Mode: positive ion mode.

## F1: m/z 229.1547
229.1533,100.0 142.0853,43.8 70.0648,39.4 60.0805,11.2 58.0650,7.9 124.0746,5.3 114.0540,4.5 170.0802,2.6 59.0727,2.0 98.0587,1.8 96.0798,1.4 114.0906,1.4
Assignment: Likely Tmap, CC(C(=O)N1CCCC1C(=O)[O-])[N+](C)(C)C (C11H21N2O3, [M]+). Class: Carboxylic acids and derivatives.
Annotated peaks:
- 58.0650: C3H8N+
- 60.0805: C3H10N+ protonated trimethylamine
- 70.0648: C4H8N+ pyrrolinium (proline/pyrrolidine immonium)
- 114.0540: C5H8NO2+
- 124.0746: C7H10NO+
- 142.0853: C7H12NO2+
- 170.0802: C8H12NO3+
- 229.1533: precursor
Possible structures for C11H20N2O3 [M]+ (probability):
- Tmap, CC(C(=O)N1CCCC1C(=O)[O-])[N+](C)(C)C (0.70)
- none of these (0.30)

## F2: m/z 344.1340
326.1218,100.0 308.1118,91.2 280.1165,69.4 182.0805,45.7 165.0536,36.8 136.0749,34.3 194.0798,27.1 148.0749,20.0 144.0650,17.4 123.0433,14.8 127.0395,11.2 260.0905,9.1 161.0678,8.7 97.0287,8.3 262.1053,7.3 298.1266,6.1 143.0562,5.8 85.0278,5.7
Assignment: [M+H]+ of C15H21NO8; probably N-Fructosyl tyrosine, O=C(O)C(Cc1ccc(O)cc1)NCC1(O)OC(CO)C(O)C1O or a near isomer. Class: Carboxylic acids and derivatives.
Annotated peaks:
- 85.0278: C4H5O2+
- 97.0287: C5H5O2+
- 123.0433: C7H7O2+
- 127.0395: C6H7O3+
- 136.0749: C8H10NO+
- 144.0650: C6H10NO3+
- 148.0749: C9H10NO+
- 165.0536: C9H9O3+
- 182.0805: C9H12NO3+
- 194.0798: C10H12NO3+
- 260.0905: C14H14NO4+
- 280.1165: C14H18NO5+
- 298.1266: C14H20NO6+
- 308.1118: C15H18NO6+
- 326.1218: C15H20NO7+
Possible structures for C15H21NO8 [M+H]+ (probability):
- N-(1-deoxy-fructopyranos-1-yl)-tyrosine betaine, O=C(O)C(Cc1ccc(O)cc1)NCC1(O)OCC(O)C(O)C1O (0.18)
- N-Fructosyl tyrosine, O=C(O)C(Cc1ccc(O)cc1)NCC1(O)OC(CO)C(O)C1O (0.17)
- O=C(O)C(Cc1ccc(O)cc1)NCC(=O)C(O)C(O)C(O)CO (0.03)
- none of these (0.62)

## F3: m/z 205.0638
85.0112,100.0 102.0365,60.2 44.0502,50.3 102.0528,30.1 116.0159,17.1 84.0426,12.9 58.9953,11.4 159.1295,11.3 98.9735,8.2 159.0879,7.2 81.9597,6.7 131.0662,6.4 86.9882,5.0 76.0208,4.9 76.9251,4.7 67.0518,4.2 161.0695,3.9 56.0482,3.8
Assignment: C7H13N2O3S+; most likely C7H12N2O3S as [M+H]+. No structure assigned. Class: Carboxylic acids and derivatives.
Annotated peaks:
- 44.0502: C2H6N+
- 58.9953: C2H3S+
- 76.0208: C2H6NS+
- 85.0112: C4H5S+
- 102.0365: C4H8NS+
- 116.0159: C4H6NOS+
Possible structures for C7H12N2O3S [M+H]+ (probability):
- 2-[(2-methyl-1,3-thiazolidine-4-carbonyl)amino]acetic acid, CC1NC(C(=O)NCC(=O)O)CS1 (0.23)
- C=CSCC(N)C(=O)NCC(=O)O (in silico) (0.04)
- none of these (0.73)

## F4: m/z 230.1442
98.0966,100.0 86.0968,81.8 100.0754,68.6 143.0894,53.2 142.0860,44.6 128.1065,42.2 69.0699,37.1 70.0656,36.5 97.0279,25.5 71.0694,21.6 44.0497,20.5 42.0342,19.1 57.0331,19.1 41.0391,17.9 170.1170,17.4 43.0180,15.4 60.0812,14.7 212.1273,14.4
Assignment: Small ions: 86.0968 C5H12N+, 70.0656 C4H8N+, 60.0812 C3H10N+, 42.0342 C2H4N+, 41.0391 C3H5+. Possible markers: 86.0968 (leucine or isoleucine immonium), 70.0656 (proline immonium). No formula scored well. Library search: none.

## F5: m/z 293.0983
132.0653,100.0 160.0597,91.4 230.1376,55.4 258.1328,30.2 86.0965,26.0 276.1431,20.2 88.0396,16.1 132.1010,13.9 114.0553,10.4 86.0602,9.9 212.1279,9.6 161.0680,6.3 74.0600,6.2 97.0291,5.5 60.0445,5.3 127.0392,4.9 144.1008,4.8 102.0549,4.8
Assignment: Likely EDTA, O=C(O)CN(CCN(CC(=O)O)CC(=O)O)CC(=O)O (C10H16N2O8, [M+H]+). Class: Carboxylic acids and derivatives.
Annotated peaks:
- 60.0445: C2H6NO+
- 74.0600: C3H8NO+
- 86.0602: C4H8NO+
- 86.0965: C5H12N+
- 88.0396: C3H6NO2+
- 97.0291: C5H5O2+
- 102.0549: C4H8NO2+
- 114.0553: C5H8NO2+
- 127.0392: C6H7O3+
- 132.0653: C5H10NO3+
- 132.1010: C6H14NO2+
- 144.1008: C7H14NO2+
- 160.0597: C6H10NO4+ from *CCN(CC(=O)O)CC(=O)O
Possible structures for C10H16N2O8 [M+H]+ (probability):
- EDTA, O=C(O)CN(CCN(CC(=O)O)CC(=O)O)CC(=O)O (0.85)
- none of these (0.15)

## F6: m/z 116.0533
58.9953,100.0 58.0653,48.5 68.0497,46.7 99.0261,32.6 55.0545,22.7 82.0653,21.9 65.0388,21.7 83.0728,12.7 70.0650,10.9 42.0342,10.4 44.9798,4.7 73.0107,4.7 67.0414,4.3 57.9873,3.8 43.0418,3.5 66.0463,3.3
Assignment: C5H10NS+; most likely C5H9NS as [M+H]+. No structure assigned.
Annotated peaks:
- 42.0342: C2H4N+
- 44.9798: CHS+
- 55.0545: C4H7+
- 58.0653: C3H8N+
- 58.9953: C2H3S+
- 65.0388: C5H5+
- 68.0497: C4H6N+
- 70.0650: C4H8N+
- 73.0107: C3H5S+
- 82.0653: C5H8N+
- 99.0261: C5H7S+

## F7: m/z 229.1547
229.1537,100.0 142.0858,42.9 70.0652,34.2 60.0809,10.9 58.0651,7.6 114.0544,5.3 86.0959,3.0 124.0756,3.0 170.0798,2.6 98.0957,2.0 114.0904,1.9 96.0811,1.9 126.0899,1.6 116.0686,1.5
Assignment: Tentatively Tmap, CC(C(=O)N1CCCC1C(=O)[O-])[N+](C)(C)C (C11H21N2O3, [M]+). Class: Carboxylic acids and derivatives.
Annotated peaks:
- 58.0651: C3H8N+
- 60.0809: C3H10N+
- 70.0652: C4H8N+
- 86.0959: C5H12N+
- 96.0811: C6H10N+
- 98.0957: C6H12N+
- 114.0544: C5H8NO2+
- 114.0904: C6H12NO+
- 124.0756: C7H10NO+
- 142.0858: C7H12NO2+
- 170.0798: C8H12NO3+
- 229.1537: precursor
Possible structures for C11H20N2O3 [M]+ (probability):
- Tmap, CC(C(=O)N1CCCC1C(=O)[O-])[N+](C)(C)C (0.69)
- none of these (0.31)

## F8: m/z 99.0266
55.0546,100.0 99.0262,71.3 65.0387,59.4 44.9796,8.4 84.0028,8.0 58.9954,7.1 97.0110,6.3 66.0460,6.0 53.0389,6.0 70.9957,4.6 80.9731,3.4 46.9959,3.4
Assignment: C5H7S+; most likely C5H6S as [M+H]+. No structure assigned.
Annotated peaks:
- 44.9796: CHS+
- 53.0389: C4H5+
- 55.0546: C4H7+
- 58.9954: C2H3S+
- 65.0387: C5H5+
- 70.9957: C3H3S+
- 99.0262: precursor
Possible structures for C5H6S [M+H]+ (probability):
- 3-Methylthiophene, Cc1ccsc1 (0.30)
- penta-2,4-dienethial, C=CC=CC=S (0.14)
- 2-Methylthiophene, Cc1cccs1 (0.10)
- none of these (0.46)

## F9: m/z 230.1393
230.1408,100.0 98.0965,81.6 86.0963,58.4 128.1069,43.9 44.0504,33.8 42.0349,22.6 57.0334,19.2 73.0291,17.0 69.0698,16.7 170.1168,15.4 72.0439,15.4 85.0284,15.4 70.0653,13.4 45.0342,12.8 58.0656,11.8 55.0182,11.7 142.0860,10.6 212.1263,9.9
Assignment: Neutral losses: C2H4O2 to 170.1168, C5H8O4 to 98.0965. Candidate ion formulas, none certain: C11H20NO4+ 0.84. If right, neutral C11H19NO4, [M+H]+. Assuming C11H20NO4+: assigned ions: 170.1168 C9H16NO2+, 142.0860 C7H12NO2+, 128.1069 C7H14NO+, 98.0965 C6H12N+, 86.0963 C5H12N+, 85.0284 C4H5O2+, 73.0291 C3H5O2+, 72.0439 C3H6NO+, 70.0653 C4H8N+, 69.0698 C5H9+, 58.0656 C3H8N+, 57.0334 C3H5O+, 55.0182 C3H3O+, 45.0342 C2H5O+. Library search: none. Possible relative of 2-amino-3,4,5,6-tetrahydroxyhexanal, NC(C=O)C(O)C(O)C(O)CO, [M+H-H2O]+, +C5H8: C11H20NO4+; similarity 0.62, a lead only.

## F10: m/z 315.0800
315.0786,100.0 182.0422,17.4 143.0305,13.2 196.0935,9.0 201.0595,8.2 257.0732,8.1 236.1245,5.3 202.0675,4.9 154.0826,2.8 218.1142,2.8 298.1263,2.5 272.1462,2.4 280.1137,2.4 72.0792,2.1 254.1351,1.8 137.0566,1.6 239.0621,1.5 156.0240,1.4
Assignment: Tentatively EDTA, O=C(O)CN(CCN(CC(=O)O)CC(=O)O)CC(=O)O (C10H16N2O8, [M+Na]+). Class: Carboxylic acids and derivatives.
Annotated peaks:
- 137.0566: C6H10NaO2+
- 154.0826: C6H13NNaO2+
- 182.0422: C6H9NNaO4+
- 196.0935: C8H15NNaO3+
- 201.0595: C5H13O8+
- 202.0675: C6H13NNaO5+
- 239.0621: C8H12N2NaO5+
- 257.0732: C8H14N2NaO6+
- 315.0786: precursor
Possible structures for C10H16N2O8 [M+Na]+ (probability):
- EDTA, O=C(O)CN(CCN(CC(=O)O)CC(=O)O)CC(=O)O (0.64)
- C=C(OO)N(CCN(CC(=O)O)CC(=O)O)C(=C)OO (0.04)
- C=COON(CCN(CC(=O)O)CC(=O)O)OOC=C (0.04)
- CC(=O)ON(CCN(CC(=O)O)CC(=O)O)CC(=O)O (0.04)
- none of these (0.24)

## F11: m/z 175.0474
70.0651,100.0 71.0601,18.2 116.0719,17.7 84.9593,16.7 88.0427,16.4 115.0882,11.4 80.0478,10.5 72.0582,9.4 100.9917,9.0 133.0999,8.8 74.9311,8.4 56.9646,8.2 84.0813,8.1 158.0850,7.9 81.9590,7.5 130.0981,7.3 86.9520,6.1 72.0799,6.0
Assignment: Small ions: 71.0601 C3H7N2+. No formula scored well. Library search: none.

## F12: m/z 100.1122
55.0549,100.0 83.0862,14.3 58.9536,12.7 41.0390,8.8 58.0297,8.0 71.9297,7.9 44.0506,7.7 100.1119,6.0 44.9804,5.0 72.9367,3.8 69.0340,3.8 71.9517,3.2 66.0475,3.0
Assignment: Tentative composition C6H14N+. The call may need more than this one scan.
Annotated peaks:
- 41.0390: C3H5+
- 55.0549: C4H7+
- 83.0862: C6H11+
- 100.1119: precursor

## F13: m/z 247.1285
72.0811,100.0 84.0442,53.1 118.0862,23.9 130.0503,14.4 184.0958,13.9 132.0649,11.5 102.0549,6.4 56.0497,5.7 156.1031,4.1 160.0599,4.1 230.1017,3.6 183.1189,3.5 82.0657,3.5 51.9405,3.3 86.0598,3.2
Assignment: Tentatively gamma-glutamylvaline, CC(C)C(NC(=O)CCC(N)C(=O)O)C(=O)O (C10H18N2O5, [M+H]+). Class: Carboxylic acids and derivatives.
Annotated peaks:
- 56.0497: C3H6N+
- 72.0811: C4H10N+
- 84.0442: C4H6NO+
- 102.0549: C4H8NO2+
- 118.0862: C5H12NO2+
- 130.0503: C5H8NO3+
- 132.0649: C5H10NO3+
- 160.0599: C6H10NO4+
- 184.0958: C9H14NO3+
Possible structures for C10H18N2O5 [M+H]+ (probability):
- gamma-glutamylvaline, CC(C)C(NC(=O)CCC(N)C(=O)O)C(=O)O (0.69)
- 2-amino-5-[[(1S)-1-carboxybutyl]amino]-5-oxopentanoic acid, CCCC(NC(=O)CCC(N)C(=O)O)C(=O)O (0.04)
- none of these (0.27)

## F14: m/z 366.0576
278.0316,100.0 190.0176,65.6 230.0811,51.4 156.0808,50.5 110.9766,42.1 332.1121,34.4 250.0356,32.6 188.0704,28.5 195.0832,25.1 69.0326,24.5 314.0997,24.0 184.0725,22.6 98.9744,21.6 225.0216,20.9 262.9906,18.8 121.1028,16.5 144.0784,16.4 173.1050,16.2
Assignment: Small ions: 156.0808 C11H10N+. No formula scored well. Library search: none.

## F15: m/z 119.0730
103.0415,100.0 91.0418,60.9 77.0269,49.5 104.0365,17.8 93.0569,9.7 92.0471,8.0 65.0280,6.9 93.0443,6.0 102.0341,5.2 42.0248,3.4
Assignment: Neutral losses: C2H4 to 91.0418, C3H6 to 77.0269. No formula scored well. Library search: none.

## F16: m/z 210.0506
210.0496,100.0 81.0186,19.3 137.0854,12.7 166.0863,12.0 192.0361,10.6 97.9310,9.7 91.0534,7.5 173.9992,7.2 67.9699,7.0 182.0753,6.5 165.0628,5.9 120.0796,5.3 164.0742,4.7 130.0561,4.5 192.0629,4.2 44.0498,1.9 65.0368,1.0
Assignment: Small ions: 91.0534 C7H7+, 44.0498 C2H6N+. Possible markers: 91.0534 (benzyl or tropylium). No formula scored well. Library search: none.

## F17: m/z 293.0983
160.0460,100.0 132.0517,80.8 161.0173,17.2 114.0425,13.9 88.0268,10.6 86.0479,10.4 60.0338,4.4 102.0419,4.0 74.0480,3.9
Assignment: The ion is C10H17N2O8+. This scan alone may not settle the call.

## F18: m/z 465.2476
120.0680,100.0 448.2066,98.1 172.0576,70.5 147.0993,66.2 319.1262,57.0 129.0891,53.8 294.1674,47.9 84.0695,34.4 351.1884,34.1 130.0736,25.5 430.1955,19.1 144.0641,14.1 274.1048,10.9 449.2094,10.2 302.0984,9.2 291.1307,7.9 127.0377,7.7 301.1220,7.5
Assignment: C21H33N6O6+; most likely C21H32N6O6 as [M+H]+. No structure assigned. Class: Polypeptides. This scan alone may not settle the call.
Annotated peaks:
- 120.0680: C7H8N2+•
- 274.1048: C13H14N4O3+•
- 291.1307: C10H19N4O6+
- 294.1674: C14H22N4O3+•
- 319.1262: C14H17N5O4+•
- 351.1884: C16H25N5O4+•
Possible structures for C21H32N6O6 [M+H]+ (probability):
- NCCCCC(NC(=O)C(Cc1ccccc1)NC(=O)CNC(=O)C(N)CC(N)=O)C(=O)O (in silico) (0.17)
- none of these (0.83)

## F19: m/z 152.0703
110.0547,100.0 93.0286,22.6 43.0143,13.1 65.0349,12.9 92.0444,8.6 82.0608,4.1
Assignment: Tentative composition C8H10NO2+. The call may need more than this one scan. Some main peaks are unassigned, so the spectrum may be mixed.

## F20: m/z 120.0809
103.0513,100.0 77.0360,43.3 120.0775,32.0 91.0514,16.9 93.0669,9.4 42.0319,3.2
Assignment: The ion is C8H10N+. Another ion of the same compound would help confirm this.

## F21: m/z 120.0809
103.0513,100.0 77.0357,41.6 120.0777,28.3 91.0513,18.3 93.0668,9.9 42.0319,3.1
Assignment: The ion is C8H10N+. Another ion of the same compound would help confirm this.

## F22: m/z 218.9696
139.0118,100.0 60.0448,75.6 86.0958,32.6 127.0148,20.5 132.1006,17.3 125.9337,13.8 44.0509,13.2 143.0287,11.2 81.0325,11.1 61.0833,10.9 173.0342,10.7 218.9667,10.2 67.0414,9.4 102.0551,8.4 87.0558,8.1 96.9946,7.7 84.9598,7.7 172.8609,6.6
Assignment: Neutral losses: SO3 to 139.0118. No formula scored well. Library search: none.

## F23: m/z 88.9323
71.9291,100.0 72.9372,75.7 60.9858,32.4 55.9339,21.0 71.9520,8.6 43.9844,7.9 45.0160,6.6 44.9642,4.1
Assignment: Likely inorganic or metal-containing ion.

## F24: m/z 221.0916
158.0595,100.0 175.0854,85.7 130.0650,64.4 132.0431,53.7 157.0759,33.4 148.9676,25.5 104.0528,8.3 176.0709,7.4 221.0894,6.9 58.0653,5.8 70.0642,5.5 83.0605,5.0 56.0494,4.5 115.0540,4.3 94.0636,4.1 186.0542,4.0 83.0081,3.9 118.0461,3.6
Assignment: Tentatively Oxindolylalanine, NC(CC1C(=O)Nc2ccccc21)C(=O)O (C11H12N2O3, [M+H]+).
Annotated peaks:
- 56.0494: C3H6N+
- 58.0653: C3H8N+
- 70.0642: C4H8N+
- 83.0605: C4H7N2+
- 115.0540: C9H7+
- 130.0650: C9H8N+
- 132.0431: C8H6NO+
- 157.0759: C10H9N2+
- 158.0595: C10H8NO+
- 175.0854: C10H11N2O+
- 176.0709: C10H10NO2+
- 186.0542: C11H8NO2+
- 221.0894: precursor
Possible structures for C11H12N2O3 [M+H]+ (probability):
- Oxindolylalanine, NC(CC1C(=O)Nc2ccccc21)C(=O)O (0.61)
- O=C(O)C1CC2c3ccccc3NOC2N1 (0.04)
- 2-(3-amino-2-oxo-3,4-dihydro-1H-quinolin-4-yl)acetic acid, NC1C(=O)Nc2ccccc2C1CC(=O)O (0.04)
- O=C(O)C1CC2(O)c3ccccc3NC2N1 (0.03)
- none of these (0.28)

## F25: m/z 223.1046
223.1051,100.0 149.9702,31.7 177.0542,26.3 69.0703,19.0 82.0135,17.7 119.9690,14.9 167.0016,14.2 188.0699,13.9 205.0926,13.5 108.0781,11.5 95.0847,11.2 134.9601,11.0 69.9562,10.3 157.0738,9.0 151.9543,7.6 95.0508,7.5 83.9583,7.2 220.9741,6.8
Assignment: Neutral losses: H2O to 205.0926. Small ions: 95.0847 C7H11+, 69.0703 C5H9+. No formula scored well. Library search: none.

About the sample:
Organism: Homo sapiens
MS platform: 6545 Q-TOF LC/MS
Study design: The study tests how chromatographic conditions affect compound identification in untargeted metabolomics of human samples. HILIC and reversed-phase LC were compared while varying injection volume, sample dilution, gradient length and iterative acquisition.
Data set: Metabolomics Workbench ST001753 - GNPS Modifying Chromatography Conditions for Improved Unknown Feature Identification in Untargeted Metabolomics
